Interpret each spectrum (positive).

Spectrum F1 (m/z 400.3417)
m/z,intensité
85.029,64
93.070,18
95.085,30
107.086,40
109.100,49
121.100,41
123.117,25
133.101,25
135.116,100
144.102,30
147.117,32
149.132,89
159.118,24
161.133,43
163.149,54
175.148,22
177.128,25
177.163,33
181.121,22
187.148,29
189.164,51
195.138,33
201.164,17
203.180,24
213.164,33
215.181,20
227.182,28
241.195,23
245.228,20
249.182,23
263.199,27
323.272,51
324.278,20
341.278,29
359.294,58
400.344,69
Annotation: Ion formula probably C23H46NO4+. This scan alone may not settle the call. Confidence 0.88. Observed at 487 s.
Peak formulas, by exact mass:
- 85.029 C4H5O2+
- 93.070 C7H9+
- 95.085 C7H11+
- 107.086 C8H11+
- 109.100 C8H13+
- 121.100 C9H13+
- 123.117 C9H15+
- 133.101 C10H13+
- 144.102 C7H14NO2+
- 147.117 C11H15+
- 149.132 C11H17+
- 161.133 C12H17+
- 163.149 C12H19+
- 175.148 C13H19+
- 177.128 C12H17O+
- 177.163 C13H21+
- 187.148 C14H19+
- 189.164 C14H21+
- 195.138 C12H19O2+
- 201.164 C15H21+ (loss of C8H25NO4)
- 203.180 C15H23+ (loss of C8H23NO4)
- 213.164 C16H21+ (loss of C7H25NO4)
- 400.344 precursor

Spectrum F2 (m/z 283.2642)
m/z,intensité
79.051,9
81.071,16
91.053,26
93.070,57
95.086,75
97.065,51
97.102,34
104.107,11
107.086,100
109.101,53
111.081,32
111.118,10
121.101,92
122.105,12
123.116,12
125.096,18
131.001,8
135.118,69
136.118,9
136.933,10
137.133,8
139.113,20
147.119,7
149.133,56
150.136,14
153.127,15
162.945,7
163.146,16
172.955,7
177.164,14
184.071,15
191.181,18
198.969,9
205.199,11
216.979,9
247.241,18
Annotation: C18H35O2+; most likely C18H34O2 as [M+H]+. No structure assigned. Class: Fatty Acyls. Confidence 0.86. Observed at 514 s.
Peak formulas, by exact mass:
- 81.071 C6H9+
- 91.053 C7H7+ (loss of C11H28O2)
- 93.070 C7H9+ (loss of C11H26O2)
- 95.086 C7H11+ (loss of C11H24O2)
- 97.065 C6H9O+ (loss of C12H26O)
- 97.102 C7H13+ (loss of C11H22O2)
- 107.086 C8H11+ (loss of C10H24O2)
- 109.101 C8H13+ (loss of C10H22O2)
- 111.081 C7H11O+ (loss of C11H24O)
- 111.118 C8H15+ (loss of C10H20O2)
- 121.101 C9H13+ (loss of C9H22O2)
- 123.116 C9H15+ (loss of C9H20O2)
- 125.096 C8H13O+ (loss of C10H22O)
- 135.118 C10H15+ (loss of C8H20O2)
- 137.133 C10H17+ (loss of C8H18O2)
- 149.133 C11H17+ (loss of C7H18O2)
- 153.127 C10H17O+ (loss of C8H18O)
- 247.241 C18H31+ (loss of 2 H2O)

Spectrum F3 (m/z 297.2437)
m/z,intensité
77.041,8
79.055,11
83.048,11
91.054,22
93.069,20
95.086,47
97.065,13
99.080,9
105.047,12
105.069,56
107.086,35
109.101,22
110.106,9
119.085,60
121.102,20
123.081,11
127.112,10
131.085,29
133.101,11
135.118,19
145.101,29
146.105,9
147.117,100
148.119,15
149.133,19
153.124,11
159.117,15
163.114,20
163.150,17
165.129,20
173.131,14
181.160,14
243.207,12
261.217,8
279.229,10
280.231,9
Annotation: C18H33O3+; most likely C18H32O3 as [M+H]+. No structure assigned. Confidence 0.78. Observed at 496 s.
Peak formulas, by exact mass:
- 79.055 C6H7+
- 83.048 C5H7O+
- 91.054 C7H7+
- 93.069 C7H9+
- 95.086 C7H11+
- 97.065 C6H9O+
- 99.080 C6H11O+ (loss of C12H22O2)
- 105.069 C8H9+ (loss of C10H24O3)
- 107.086 C8H11+ (loss of C10H22O3)
- 109.101 C8H13+ (loss of C10H20O3)
- 119.085 C9H11+ (loss of C9H22O3)
- 121.102 C9H13+ (loss of C9H20O3)
- 123.081 C8H11O+ (loss of C10H22O2)
- 127.112 C8H15O+ (loss of C10H18O2)
- 131.085 C10H11+ (loss of C8H22O3)
- 133.101 C10H13+ (loss of C8H20O3)
- 145.101 C11H13+ (loss of C7H20O3)
- 147.117 C11H15+ (loss of C7H18O3)
- 149.133 C11H17+ (loss of C7H16O3)
- 159.117 C12H15+ (loss of C6H18O3)
- 181.160 C12H21O+ (loss of C6H12O2)

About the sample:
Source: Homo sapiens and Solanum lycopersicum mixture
Acquired on: maXis
Extract: 70/30 methanol/water, SPE Oasis HLB
Material: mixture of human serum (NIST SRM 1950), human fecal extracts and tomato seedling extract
Serum percent: 75
Data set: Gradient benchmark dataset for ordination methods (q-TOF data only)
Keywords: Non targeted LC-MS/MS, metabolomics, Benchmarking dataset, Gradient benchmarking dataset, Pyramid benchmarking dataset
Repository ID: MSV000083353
